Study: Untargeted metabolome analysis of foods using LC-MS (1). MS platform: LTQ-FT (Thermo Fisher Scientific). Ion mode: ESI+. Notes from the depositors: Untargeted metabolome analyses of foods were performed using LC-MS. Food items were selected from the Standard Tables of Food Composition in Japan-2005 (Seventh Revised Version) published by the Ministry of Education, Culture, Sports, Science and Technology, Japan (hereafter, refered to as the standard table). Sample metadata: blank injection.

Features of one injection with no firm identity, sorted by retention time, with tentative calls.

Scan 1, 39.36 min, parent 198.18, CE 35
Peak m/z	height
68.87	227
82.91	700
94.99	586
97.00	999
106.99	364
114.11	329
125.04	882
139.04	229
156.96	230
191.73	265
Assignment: Ion formula probably C12H24NO+. The call may need more than this one scan.

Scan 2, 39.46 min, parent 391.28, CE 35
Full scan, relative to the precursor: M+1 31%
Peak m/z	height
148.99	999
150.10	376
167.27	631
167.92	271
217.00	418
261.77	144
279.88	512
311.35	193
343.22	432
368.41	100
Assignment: Ion formula probably C24H39O4+. The call may need more than this one scan.

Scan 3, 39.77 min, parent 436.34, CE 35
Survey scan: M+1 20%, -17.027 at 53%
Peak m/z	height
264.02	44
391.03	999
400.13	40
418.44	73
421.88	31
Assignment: Ion formula probably C26H46NO4+. The call may need more than this one scan.
